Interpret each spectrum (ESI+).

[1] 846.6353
146.980/127
184.073/1000
185.076/71
641.581/63
661.550/80 C38H78O6P+
663.565/37
783.540/39
785.543/170
786.544/65
787.564/147 C47H80O7P+
788.570/62
789.575/145 C47H82O7P+
790.589/71
791.608/58
842.595/38
843.599/39
844.622/207
846.633/296 precursor
Annotation?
A weak lead: PC O-42:7, C50H88NO7P, [M+H]+. This scan alone may not settle the call. Confidence 0.69. tR 790 s.

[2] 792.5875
86.097/40
146.982/163
184.073/1000
185.076/81
587.539/112 C39H71O3+
588.543/41
589.549/31
609.522/70
610.523/29
611.529/29
731.497/44
732.504/29
733.513/337 C43H74O7P+
734.517/106
735.524/117
736.531/45
790.580/33
792.587/246
What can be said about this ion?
The ion is C46H83NO7P+. This scan alone may not settle the call. Confidence 0.91. tR 769 s.

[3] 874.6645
146.984/56 C4H4O4P+
184.072/1000
185.078/94
264.268/124 C18H34N+
516.515/36
534.526/127
671.631/38
689.578/41
691.597/55 C40H84O6P+
808.590/86
813.562/44
814.588/67
815.591/92 C49H84O7P+
816.600/34
817.607/151 C49H86O7P+
818.612/94
872.642/151
874.656/121 precursor
What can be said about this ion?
Ion C52H93NO7P+, likely [M+H]+ of C52H92NO7P; structure open. Likely class: Glycerophospholipids. Confidence 0.75. tR 773 s.

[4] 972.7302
264.268/709 C18H34N+
265.276/137
266.284/102 C18H36N+
282.278/184 C18H36NO+
435.263/84
437.223/73
439.224/103 C30H31O3+
610.600/125
611.607/113
612.604/178
628.604/1000
629.605/306
630.614/868 C42H80NO2+
631.620/521
952.700/160
953.708/103
954.720/183 C54H100NO12+
955.740/110
Annotation?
The ion is C54H102NO13+. Likely class: Sphingolipids. Confidence 1.00. tR 763 s.

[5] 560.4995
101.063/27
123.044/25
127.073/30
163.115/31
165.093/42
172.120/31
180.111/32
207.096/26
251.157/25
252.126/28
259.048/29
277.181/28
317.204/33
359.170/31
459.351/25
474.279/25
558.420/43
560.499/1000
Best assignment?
The ion is C34H67NNaO3+. Another ion of the same compound would help confirm this. tR 760 s.

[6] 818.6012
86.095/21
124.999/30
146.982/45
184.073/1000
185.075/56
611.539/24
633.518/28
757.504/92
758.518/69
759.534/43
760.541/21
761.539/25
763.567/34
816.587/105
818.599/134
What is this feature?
Ion C48H85NO7P+, likely [M+H]+ of C48H84NO7P; structure open. Likely class: Glycerophospholipids. Confidence 0.84. tR 775 s.

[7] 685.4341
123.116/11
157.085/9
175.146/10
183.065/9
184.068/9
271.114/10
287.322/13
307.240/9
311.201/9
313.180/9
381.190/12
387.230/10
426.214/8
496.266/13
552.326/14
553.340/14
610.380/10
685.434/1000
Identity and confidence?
Ion formula probably C42H63NaO4P+. This scan alone may not settle the call. tR 782 s.

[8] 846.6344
146.982/173
184.073/1000
185.077/91
643.601/41 C43H79O3+
661.565/40 C42H78O3P+
663.562/55
665.567/46
782.582/38
785.550/151
786.558/49
787.559/167 C47H80O7P+
788.568/93
789.569/221
790.580/57
791.592/81 C47H84O7P+
843.599/35
844.614/155
846.626/251 precursor
Identity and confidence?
A weak lead: PC O-42:7, C50H88NO7P, [M+H]+. This scan alone may not settle the call. Confidence 0.69. tR 760 s.

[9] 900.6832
184.073/1000
264.269/122 C18H34N+
363.137/129
363.180/136
363.213/256
364.214/155
365.151/159
365.191/276
367.169/213
520.508/164 C34H66NO2+
695.624/171
716.606/133
728.577/131
841.610/506
842.610/281 C49H88NaO7P+•
843.619/199 C49H89NaO7P+
898.625/528
900.680/801 precursor
Which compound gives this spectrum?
Ion formula probably C52H96NNaO7P+. Another ion of the same compound would help confirm this. Confidence 0.76. tR 765 s.

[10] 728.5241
146.982/169
184.073/1000
337.275/97
338.273/46
339.288/201 C21H39O3+
392.293/53 C27H38NO+
523.472/91 C33H63O4+
542.490/60 C36H64NO2+
543.503/65
545.450/185
546.456/58
585.523/51 C39H69O3+
666.485/107 C38H69NO6P+
667.474/77
669.448/130 C37H66O8P+
670.452/53
726.554/51
728.521/170 precursor
Which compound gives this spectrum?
Ion C40H75NO8P+, likely [M+H]+ of C40H74NO8P; structure open. Likely class: Glycerophospholipids. Confidence 0.89. tR 781 s.

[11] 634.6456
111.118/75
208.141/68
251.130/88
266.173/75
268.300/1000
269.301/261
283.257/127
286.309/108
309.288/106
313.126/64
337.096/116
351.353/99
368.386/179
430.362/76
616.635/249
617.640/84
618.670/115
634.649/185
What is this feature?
The ion is C42H84NO2+. This scan alone may not settle the call. tR 784 s.

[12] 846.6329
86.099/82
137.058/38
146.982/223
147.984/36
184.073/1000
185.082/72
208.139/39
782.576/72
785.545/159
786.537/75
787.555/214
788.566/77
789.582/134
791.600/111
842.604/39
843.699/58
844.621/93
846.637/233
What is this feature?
Ion formula probably C50H89NO7P+. This scan alone may not settle the call. Confidence 0.73. tR 778 s.

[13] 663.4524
184.067/103
191.104/110
309.289/150
439.202/608 C26H32O4P+
475.357/99
478.344/113
495.264/922 C30H40O4P+
496.268/426
497.265/214
551.266/149
551.325/1000 C34H48O4P+
551.381/96
552.327/484
553.343/168 C34H50O4P+
607.391/556 C38H56O4P+
608.406/146
661.456/95
663.444/148
Annotation?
Tentatively Tris(2,4-di-tert-butylphenyl)phosphate, CC(C)(C)c1ccc(OP(=O)(Oc2ccc(C(C)(C)C)cc2C(C)(C)C)Oc2ccc(C(C)(C)C)cc2C(C)(C)C)c(C(C)(C)C)c1 or a related isomer (C42H63O4P, [M+H]+). Likely class: Organic phosphoric acids and derivatives. Confidence 0.58. tR 784 s.
Structure candidates for C42H63O4P [M+H]+, most likely first: 32% Tris(2,4-di-tert-butylphenyl)phosphate, CC(C)(C)c1ccc(OP(=O)(Oc2ccc(C(C)(C)C)cc2C(C)(C)C)Oc2ccc(C(C)(C)C)cc2C(C)(C)C)c(C(C)(C)C)c1; 3% tris(2,5-ditert-butylphenyl) phosphate, CC(C)(C)c1ccc(C(C)(C)C)c(OP(=O)(Oc2cc(C(C)(C)C)ccc2C(C)(C)C)Oc2cc(C(C)(C)C)ccc2C(C)(C)C)c1; 65% none of these

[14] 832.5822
86.094/40
146.982/121 C2H5NaO4P+
166.100/37
184.072/1000
185.076/88
361.272/68 C23H37O3+
627.535/35
647.499/52
649.514/94
650.526/68
652.599/34
771.494/44
773.502/147
774.512/49
775.505/45
776.587/61
830.587/55
832.580/224 precursor
What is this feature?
Ion formula probably C46H84NNaO8P+. Likely class: Glycerophospholipids. Confidence 0.61. tR 787 s.

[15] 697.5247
146.981/116 C2H5NaO4P+
179.111/61
184.076/225
185.074/76
266.287/65
267.117/99
337.277/121
349.188/63
389.173/57
421.246/57 C19H38N2O6P+
474.467/70 C32H60NO+
492.483/103
514.462/1000
515.462/210
600.520/65
638.452/677 C34H66NNaO6P+
639.444/286 C33H65N2NaO6P+
697.522/448 precursor
What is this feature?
Likely the lipid SM 32:1;O2 (C37H75N2O6P, [M+Na]+). Confidence 0.89. tR 770 s.

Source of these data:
Organism: Homo sapiens
Instrument: maXis
Extract: ethyl acetate and methanol
Clinical group: cystic fibrosis
Material: sputum
Method: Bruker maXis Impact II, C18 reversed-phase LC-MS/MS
Study: Longitudinal CF Sputum Samples
